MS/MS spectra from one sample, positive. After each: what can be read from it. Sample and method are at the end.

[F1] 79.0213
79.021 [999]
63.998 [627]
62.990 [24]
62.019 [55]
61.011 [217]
Best structure, with high confidence: Dimethyl sulfoxide, C[S+](C)[O-] (C2H6OS, [M+H]+). RT 844 s.
Chance of each structure for C2H6OS [M+H]+: Dimethyl sulfoxide, C[S+](C)[O-], p=90%; not listed, p=10%
Peak formulas, by exact mass: 61.011: C2H5S+ (loss of H2O); 79.021: C2H7OS+ precursor

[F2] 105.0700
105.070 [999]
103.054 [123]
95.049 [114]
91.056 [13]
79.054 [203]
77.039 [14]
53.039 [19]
The ion is C8H9+. RT 852 s.

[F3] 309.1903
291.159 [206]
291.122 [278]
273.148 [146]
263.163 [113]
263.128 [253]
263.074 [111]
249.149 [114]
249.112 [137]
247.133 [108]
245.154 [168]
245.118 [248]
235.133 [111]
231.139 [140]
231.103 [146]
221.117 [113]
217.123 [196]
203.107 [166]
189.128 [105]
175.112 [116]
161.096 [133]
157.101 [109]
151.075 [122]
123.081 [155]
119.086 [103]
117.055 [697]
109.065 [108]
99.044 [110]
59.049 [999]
Likely formula C14H28O7 ([M+H]+, ion C14H29O7+). This scan alone may not settle the call. RT 851 s.
Chance of each structure for C14H28O7 [M+H]+: CC(CO)OCC(C)OCC(C)OCC(C)OCC(=O)O, p=18%; CC(O)COC(C)COC(C)COC(C)COC(=O)CO (in silico), p=5%; not listed, p=77%
Peak formulas, by exact mass: 59.049: C3H7O+; 99.044: C5H7O2+; 109.065: C7H9O+; 117.055: C5H9O3+; 119.086: C9H11+; 123.081: C8H11O+; 151.075: C9H11O2+; 157.101: C12H13+; 161.096: C11H13O+; 175.112: C12H15O+; 189.128: C13H17O+; 221.117: C13H17O3+ (loss of CH12O4)

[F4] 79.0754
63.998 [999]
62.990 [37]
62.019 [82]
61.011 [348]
Ion formula probably C3H11O2+. Another ion of the same compound would help confirm this. RT 851 s.

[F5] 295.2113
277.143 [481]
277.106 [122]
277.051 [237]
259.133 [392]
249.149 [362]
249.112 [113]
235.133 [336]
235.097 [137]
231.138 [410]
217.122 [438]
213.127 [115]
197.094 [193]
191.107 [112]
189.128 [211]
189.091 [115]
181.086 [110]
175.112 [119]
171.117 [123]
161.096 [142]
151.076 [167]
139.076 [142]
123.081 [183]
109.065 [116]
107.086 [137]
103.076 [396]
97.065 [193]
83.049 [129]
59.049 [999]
Ion formula probably C14H31O6+. RT 846 s.

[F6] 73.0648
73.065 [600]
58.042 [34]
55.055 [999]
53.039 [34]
Likely formula C4H8O ([M+H]+, ion C4H9O+). RT 845 s.
Chance of each structure for C4H8O [M+H]+: Butanone, CCC(C)=O, p=47%; 2-methylpropanal, CC(C)C=O, p=11%; not listed, p=42%
Peak formulas, by exact mass: 55.055: C4H7+ (loss of H2O); 73.065: C4H9O+ precursor

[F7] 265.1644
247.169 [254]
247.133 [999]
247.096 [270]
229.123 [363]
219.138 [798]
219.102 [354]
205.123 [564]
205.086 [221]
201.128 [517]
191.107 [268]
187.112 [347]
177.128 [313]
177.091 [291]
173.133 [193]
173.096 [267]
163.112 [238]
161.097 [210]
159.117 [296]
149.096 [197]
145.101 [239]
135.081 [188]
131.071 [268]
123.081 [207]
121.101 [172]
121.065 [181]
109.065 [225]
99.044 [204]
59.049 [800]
Small ions: 131.071 C6H11O3+, 123.081 C8H11O+, 121.065 C8H9O+, 59.049 C3H7O+. No formula scored well. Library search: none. RT 844 s.

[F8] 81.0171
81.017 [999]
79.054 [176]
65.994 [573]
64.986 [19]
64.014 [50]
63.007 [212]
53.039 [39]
Losses from the precursor: H2O to 63.007. No formula scored well. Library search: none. RT 847 s.

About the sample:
MS platform: Q Exactive HF
Extract: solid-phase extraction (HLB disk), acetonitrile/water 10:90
Method: LC-HRMS Q Exactive HF, positive mode
Material: river surface water
Setting: river, Luxembourg monitoring
Dataset: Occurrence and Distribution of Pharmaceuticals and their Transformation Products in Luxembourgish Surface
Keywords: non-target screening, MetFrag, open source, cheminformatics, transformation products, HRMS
